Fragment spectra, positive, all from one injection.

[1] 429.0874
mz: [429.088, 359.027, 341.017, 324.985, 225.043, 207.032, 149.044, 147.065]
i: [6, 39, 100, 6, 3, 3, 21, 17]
Reads as siloxane background ion. tR 584 s.

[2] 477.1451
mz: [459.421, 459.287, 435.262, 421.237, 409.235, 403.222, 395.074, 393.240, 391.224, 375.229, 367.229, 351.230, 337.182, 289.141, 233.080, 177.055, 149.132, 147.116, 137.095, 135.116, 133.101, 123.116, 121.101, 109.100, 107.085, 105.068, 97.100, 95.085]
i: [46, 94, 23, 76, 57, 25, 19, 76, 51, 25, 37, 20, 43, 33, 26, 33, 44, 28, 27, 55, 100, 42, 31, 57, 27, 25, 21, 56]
Fragments with one fitting formula: 149.132 C11H17+, 135.116 C10H15+, 133.101 C10H13+, 109.100 C8H13+, 95.085 C7H11+. tR 580 s.

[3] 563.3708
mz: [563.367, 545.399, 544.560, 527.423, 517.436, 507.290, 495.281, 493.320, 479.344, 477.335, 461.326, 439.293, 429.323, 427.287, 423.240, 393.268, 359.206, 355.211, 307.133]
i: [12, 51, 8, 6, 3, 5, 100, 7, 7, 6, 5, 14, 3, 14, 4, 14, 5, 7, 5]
Ion formula probably C36H51O5+. This ion alone may not settle the call. Some main peaks are unassigned, so the spectrum may be mixed. tR 568 s.

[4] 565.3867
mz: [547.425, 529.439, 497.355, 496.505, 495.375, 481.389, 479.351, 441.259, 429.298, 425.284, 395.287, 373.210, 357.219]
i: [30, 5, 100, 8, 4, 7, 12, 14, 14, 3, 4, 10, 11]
Ion formula probably C36H53O5+. This scan alone may not settle the call. Some main peaks are unassigned, so the spectrum may be mixed. tR 582 s.

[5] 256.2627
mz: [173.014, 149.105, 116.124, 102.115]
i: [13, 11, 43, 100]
Ion formula probably C16H34NO+. Some main peaks are unassigned, so the spectrum may be mixed. tR 576 s.

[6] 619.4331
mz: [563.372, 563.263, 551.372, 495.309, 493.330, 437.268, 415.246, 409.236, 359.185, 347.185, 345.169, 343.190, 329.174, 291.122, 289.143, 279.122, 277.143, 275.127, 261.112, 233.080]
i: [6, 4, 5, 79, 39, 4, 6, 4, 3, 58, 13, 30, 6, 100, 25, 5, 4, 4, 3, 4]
Ranked ion formulas (unconfirmed): C40H59O5+ (score 0.68, explains 97%). The first would be C40H58O5 as [M+H]+. Under C40H59O5+: main product ions: 495.309 C31H43O5+, 291.122 C16H19O5+. tR 568 s.

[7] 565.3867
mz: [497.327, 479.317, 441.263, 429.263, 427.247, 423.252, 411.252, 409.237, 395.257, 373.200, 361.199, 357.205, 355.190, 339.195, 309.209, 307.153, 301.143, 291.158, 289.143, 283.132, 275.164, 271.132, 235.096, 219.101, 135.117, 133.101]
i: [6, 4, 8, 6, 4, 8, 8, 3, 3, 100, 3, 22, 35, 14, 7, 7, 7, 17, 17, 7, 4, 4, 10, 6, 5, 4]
Assigned ions: 373.200 C22H29O5+, 357.205 C22H29O4+, 355.190 C22H27O4+, 291.158 C17H23O4+. Ion formula probably C36H53O5+. tR 581 s.

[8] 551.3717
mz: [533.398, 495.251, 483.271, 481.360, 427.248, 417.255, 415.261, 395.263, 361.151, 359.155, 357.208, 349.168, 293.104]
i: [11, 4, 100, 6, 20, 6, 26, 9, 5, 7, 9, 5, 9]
Ion formula probably C35H51O5+. This scan alone may not settle the call. Some main peaks are unassigned, so the spectrum may be mixed. tR 580 s.

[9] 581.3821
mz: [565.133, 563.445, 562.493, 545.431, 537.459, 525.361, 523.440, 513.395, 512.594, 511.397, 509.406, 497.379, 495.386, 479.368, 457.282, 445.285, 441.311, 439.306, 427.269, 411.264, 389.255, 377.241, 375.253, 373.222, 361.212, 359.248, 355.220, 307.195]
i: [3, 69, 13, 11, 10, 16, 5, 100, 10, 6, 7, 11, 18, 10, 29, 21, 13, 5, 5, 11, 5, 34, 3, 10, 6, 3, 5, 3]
Ion formula probably C36H53O6+. This scan alone may not settle the call. Some main peaks are unassigned, so the spectrum may be mixed. tR 577 s.

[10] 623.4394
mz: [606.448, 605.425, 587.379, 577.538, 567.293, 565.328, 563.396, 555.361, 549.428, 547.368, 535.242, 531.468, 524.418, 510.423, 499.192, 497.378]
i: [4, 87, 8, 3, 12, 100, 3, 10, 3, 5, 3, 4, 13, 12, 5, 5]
Ion formula probably C38H59N2O5+. This scan alone may not settle the call. tR 572 s.

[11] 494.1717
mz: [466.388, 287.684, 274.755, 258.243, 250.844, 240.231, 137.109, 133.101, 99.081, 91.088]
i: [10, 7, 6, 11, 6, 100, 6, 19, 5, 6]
Fragments with one fitting formula: 133.101 C10H13+, 99.081 C6H11O+. tR 583 s.

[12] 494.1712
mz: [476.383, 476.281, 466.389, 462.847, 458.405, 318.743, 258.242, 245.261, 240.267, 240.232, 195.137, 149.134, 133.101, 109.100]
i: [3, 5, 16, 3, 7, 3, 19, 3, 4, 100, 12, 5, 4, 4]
Ranked ion formulas (unconfirmed): C16H32NO16+ (score 0.09, explains 54%). tR 573 s.

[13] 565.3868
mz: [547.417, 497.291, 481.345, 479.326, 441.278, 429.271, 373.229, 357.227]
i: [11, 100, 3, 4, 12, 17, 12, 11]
Ion formula probably C36H53O5+. This scan alone may not settle the call. Some main peaks are unassigned, so the spectrum may be mixed. tR 572 s.

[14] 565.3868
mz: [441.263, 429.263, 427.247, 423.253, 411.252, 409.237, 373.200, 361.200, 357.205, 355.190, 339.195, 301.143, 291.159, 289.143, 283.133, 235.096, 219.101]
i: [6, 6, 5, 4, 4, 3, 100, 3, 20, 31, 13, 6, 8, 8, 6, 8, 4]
Peaks explained: 373.200 C22H29O5+, 357.205 C22H29O4+, 355.190 C22H27O4+, 339.195 C22H27O3+. Ion formula probably C36H53O5+. Class: Prenol lipids. tR 571 s.

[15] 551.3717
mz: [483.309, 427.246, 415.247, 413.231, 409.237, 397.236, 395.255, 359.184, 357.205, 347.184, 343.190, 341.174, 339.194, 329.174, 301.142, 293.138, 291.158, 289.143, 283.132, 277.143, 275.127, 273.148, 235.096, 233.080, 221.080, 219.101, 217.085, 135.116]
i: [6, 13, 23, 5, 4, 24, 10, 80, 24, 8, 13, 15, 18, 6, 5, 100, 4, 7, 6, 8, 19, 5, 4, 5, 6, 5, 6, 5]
Fragment formulas: 359.184 C21H27O5+, 293.138 C16H21O5+. Ion formula probably C35H51O5+. Class: Prenol lipids. tR 580 s.

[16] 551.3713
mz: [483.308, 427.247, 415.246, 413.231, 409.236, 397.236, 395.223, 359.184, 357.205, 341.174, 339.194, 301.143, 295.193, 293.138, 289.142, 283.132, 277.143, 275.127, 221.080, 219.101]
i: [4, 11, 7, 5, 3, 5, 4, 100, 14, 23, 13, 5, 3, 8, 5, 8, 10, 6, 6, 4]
Fragment formulas: 359.184 C21H27O5+, 357.205 C22H29O4+, 341.174 C21H25O4+. Likely formula C35H50O5 ([M+H]+, ion C35H51O5+). tR 569 s.

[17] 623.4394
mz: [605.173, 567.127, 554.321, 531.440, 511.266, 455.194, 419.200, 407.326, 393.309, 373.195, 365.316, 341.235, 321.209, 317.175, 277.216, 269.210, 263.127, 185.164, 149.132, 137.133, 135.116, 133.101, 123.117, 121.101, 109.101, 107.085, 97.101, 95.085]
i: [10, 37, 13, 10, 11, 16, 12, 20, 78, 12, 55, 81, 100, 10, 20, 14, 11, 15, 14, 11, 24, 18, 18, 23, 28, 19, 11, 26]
Ion formula probably C38H59N2O5+. This scan alone may not settle the call. tR 572 s.

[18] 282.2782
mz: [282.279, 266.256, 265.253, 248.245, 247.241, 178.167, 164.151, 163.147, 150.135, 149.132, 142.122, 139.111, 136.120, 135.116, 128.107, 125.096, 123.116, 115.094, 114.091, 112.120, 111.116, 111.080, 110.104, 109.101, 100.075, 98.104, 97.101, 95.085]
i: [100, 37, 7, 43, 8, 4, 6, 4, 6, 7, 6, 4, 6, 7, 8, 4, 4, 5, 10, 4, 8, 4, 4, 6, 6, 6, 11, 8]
Precursor loses NH3 to 265.253, H2O + NH3 to 247.241. Fragment formulas: 247.241 C18H31+, 128.107 C7H14NO+, 114.091 C6H12NO+, 111.116 C8H15+, 97.101 C7H13+, 95.085 C7H11+. Composition C18H36NO+; not identified further. tR 584 s.

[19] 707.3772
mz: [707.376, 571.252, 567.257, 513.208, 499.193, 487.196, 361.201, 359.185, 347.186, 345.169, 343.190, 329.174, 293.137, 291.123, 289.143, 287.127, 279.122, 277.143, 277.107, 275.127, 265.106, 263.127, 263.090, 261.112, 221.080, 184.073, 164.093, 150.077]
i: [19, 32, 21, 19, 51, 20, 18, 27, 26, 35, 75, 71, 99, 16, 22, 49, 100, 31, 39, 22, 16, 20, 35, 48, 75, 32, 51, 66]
Fragments with one fitting formula: 150.077 C6H8N5+. tR 582 s.

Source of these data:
Source given for the study: soil microbial community
Mass spectrometer: LTQ Orbitrap Velos Pro
Material: arid grassland soil
Treatment: rewetting with water to 19% gravimetric water
Method: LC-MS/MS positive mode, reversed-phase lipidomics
Time: 20 min after wet-up
Project: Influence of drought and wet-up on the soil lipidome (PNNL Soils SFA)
Keywords: soil lipidomics, drought, wet-up
MassIVE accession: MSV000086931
